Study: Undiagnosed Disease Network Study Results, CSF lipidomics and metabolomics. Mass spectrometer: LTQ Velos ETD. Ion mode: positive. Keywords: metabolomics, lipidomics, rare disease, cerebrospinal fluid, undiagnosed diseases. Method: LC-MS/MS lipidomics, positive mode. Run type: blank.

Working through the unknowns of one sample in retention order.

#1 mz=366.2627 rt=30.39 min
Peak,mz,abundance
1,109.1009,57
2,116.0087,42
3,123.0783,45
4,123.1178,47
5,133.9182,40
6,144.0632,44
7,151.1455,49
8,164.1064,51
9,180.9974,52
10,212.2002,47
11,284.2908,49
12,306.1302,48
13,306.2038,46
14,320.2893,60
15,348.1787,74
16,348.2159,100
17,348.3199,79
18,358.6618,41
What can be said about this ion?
Best ion formula, uncertain: C21H36NO4+. This scan alone may not settle the call.

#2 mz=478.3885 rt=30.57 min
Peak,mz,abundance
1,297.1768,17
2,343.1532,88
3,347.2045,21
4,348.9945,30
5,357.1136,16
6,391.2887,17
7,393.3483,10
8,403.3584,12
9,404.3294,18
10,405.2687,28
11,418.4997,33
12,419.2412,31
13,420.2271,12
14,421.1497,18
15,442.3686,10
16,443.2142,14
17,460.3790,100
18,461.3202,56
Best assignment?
Best ion formula, uncertain: C29H52NO4+. Much of the strong signal is not assigned to this ion.

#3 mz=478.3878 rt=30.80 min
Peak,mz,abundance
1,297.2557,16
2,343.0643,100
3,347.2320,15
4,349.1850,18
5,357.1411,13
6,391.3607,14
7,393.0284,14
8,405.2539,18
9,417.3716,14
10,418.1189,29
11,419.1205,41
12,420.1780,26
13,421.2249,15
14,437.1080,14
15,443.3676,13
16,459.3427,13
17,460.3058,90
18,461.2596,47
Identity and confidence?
Best ion formula, uncertain: C29H52NO4+. This scan alone may not settle the call. Much of the strong signal is not assigned to this ion.

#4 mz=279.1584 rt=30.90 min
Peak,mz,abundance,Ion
1,149.0232,100,C8H5O3+
Identity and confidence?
Likely formula C16H22O4 ([M+H]+, ion C16H23O4+).
Possible structures for C16H22O4 [M+H]+ (probability): Dibutyl phthalate, CCCCOC(=O)c1ccccc1C(=O)OCCCC (26%) | Octyl hydrogen phthalate, CCCCCCCCOC(=O)c1ccccc1C(=O)O (5%) | Diisobutyl phthalate, CC(C)COC(=O)c1ccccc1C(=O)OCC(C)C (5%) | other (64%)

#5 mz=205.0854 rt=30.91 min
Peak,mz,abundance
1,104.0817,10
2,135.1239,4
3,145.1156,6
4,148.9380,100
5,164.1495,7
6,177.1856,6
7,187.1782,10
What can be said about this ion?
Best ion formula, uncertain: C12H13O3+. This scan alone may not settle the call. Much of the strong signal is not assigned to this ion.

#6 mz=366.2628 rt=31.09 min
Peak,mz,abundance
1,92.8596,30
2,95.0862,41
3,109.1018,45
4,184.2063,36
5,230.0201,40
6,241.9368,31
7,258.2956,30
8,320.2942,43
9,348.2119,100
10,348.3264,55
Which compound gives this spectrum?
Composition C21H36NO4+; not identified further. This scan alone may not settle the call.

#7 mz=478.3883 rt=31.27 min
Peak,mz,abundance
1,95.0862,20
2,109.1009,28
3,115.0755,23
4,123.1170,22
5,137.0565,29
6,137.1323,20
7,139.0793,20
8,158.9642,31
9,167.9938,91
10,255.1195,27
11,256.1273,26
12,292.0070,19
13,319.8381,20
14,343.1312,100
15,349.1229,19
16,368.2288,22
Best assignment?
Best ion formula, uncertain: C29H52NO4+. This scan alone may not settle the call.

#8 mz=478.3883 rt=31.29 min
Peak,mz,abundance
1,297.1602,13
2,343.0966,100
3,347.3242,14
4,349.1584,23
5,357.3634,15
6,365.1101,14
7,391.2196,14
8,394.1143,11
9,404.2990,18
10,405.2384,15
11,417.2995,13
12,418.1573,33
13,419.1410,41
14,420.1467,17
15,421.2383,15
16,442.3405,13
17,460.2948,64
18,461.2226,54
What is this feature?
Best ion formula, uncertain: C29H52NO4+. This scan alone may not settle the call. Much of the strong signal is not assigned to this ion.

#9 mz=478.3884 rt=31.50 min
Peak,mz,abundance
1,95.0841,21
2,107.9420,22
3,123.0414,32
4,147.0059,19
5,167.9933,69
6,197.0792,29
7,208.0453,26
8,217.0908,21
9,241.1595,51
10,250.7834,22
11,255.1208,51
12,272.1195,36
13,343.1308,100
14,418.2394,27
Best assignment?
Best ion formula, uncertain: C29H52NO4+. This scan alone may not settle the call.

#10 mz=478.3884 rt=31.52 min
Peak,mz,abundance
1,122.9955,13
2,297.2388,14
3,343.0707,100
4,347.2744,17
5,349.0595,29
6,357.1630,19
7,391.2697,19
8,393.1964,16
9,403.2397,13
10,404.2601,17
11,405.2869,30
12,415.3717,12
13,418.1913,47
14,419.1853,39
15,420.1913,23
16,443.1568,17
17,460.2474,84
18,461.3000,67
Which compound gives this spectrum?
Best ion formula, uncertain: C29H52NO4+. This scan alone may not settle the call. Much of the strong signal is not assigned to this ion.

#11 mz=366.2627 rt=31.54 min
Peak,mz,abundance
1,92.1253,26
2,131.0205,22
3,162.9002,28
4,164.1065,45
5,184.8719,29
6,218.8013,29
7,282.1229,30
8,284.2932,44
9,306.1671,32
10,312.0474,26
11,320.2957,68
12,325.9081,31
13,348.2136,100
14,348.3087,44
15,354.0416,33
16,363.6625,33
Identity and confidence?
Best ion formula, uncertain: C21H36NO4+. This scan alone may not settle the call.

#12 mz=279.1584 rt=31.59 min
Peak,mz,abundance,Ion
1,149.0232,100,C8H5O3+
2,279.1556,5,
Which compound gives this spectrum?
Likely formula C16H22O4 ([M+H]+, ion C16H23O4+).
Possible structures for C16H22O4 [M+H]+ (probability): Dibutyl phthalate, CCCCOC(=O)c1ccccc1C(=O)OCCCC (26%) | Octyl hydrogen phthalate, CCCCCCCCOC(=O)c1ccccc1C(=O)O (5%) | Diisobutyl phthalate, CC(C)COC(=O)c1ccccc1C(=O)OCC(C)C (5%) | other (64%)

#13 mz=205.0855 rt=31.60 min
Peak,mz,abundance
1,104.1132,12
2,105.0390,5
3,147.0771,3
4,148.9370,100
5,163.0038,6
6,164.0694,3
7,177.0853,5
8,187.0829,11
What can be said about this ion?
Composition C12H13O3+; not identified further. This scan alone may not settle the call. Much of the strong signal is not assigned to this ion.

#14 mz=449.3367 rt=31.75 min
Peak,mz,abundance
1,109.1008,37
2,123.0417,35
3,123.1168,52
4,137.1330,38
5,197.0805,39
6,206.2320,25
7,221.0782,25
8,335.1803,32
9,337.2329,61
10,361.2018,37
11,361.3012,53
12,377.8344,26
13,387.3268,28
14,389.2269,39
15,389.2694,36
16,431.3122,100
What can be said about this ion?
Small ions: 137.1330 C10H17+, 123.1168 C9H15+.

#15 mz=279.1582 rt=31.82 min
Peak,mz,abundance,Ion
1,149.0231,100,C8H5O3+
2,279.1564,4,precursor
Best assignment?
Likely formula C16H22O4 ([M+H]+, ion C16H23O4+).
Possible structures for C16H22O4 [M+H]+ (probability): Diisobutyl phthalate, CC(C)COC(=O)c1ccccc1C(=O)OCC(C)C (15%) | Dibutyl phthalate, CCCCOC(=O)c1ccccc1C(=O)OCCCC (5%) | Octyl hydrogen phthalate, CCCCCCCCOC(=O)c1ccccc1C(=O)O (5%) | other (75%)

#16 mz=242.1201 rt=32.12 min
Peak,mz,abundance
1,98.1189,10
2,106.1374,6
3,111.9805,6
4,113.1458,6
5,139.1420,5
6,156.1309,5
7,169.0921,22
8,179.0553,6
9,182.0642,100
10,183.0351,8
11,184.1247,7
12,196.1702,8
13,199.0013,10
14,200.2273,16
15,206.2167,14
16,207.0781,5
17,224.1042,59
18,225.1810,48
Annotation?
Best ion formula, uncertain: C12H20NO2S+. This scan alone may not settle the call. Much of the strong signal is not assigned to this ion.

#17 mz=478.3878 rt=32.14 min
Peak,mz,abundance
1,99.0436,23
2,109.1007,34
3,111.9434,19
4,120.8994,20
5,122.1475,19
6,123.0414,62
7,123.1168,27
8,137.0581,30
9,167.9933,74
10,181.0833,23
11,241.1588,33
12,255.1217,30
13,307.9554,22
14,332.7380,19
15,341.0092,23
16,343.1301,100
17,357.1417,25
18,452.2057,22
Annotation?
Best ion formula, uncertain: C29H52NO4+. This scan alone may not settle the call.

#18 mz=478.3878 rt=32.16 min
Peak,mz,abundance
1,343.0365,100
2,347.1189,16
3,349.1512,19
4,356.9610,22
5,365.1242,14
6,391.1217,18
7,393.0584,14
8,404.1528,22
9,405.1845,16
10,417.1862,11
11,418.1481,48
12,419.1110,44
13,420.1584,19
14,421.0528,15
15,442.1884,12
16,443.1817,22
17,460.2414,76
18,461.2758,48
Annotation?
Best ion formula, uncertain: C29H52NO4+. This scan alone may not settle the call. Much of the strong signal is not assigned to this ion.

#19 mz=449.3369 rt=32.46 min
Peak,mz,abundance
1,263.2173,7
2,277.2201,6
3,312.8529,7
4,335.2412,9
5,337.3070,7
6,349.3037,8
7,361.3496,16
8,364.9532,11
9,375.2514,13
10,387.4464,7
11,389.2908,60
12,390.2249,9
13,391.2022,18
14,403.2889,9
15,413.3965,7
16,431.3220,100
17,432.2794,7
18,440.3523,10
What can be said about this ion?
Best ion formula, uncertain: C26H45N2O4+.

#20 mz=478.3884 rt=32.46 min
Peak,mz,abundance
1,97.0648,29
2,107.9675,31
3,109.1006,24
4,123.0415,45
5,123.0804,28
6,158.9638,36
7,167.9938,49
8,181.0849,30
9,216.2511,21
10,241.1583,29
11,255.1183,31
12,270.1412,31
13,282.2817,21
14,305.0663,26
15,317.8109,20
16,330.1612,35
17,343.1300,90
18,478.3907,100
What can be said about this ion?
Best ion formula, uncertain: C29H52NO4+. This scan alone may not settle the call.

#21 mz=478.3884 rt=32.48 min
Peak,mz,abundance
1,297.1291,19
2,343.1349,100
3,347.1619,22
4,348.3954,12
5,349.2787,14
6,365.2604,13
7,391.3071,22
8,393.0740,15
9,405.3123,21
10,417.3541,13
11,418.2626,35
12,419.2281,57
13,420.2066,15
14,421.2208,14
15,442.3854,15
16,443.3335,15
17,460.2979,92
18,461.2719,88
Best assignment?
Best ion formula, uncertain: C29H52NO4+. This scan alone may not settle the call. Much of the strong signal is not assigned to this ion.

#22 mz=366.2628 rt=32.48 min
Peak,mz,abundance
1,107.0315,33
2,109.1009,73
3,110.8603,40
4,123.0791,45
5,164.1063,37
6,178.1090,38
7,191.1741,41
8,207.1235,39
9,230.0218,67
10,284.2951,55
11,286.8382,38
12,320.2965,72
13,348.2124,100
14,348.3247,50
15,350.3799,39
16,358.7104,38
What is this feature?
Best ion formula, uncertain: C21H36NO4+. This scan alone may not settle the call.

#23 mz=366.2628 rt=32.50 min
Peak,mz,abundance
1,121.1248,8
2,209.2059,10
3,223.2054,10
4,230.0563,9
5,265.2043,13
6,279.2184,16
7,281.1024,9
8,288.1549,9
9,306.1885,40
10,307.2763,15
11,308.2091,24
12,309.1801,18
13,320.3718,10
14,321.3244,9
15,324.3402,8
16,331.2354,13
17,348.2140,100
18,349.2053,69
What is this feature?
Best ion formula, uncertain: C21H36NO4+. This scan alone may not settle the call. Much of the strong signal is not assigned to this ion.

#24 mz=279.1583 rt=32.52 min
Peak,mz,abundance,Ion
1,149.0232,100,C8H5O3+
2,279.1549,3,
Annotation?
Likely formula C16H22O4 ([M+H]+, ion C16H23O4+).
Possible structures for C16H22O4 [M+H]+ (probability): Diisobutyl phthalate, CC(C)COC(=O)c1ccccc1C(=O)OCC(C)C (26%) | Dibutyl phthalate, CCCCOC(=O)c1ccccc1C(=O)OCCCC (5%) | Octyl hydrogen phthalate, CCCCCCCCOC(=O)c1ccccc1C(=O)O (5%) | other (64%)

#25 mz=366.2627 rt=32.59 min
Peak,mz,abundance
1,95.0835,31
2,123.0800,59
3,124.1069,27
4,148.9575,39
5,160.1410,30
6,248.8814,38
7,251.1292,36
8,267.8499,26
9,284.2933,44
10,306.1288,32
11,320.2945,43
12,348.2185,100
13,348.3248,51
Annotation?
Best ion formula, uncertain: C21H36NO4+. This scan alone may not settle the call.
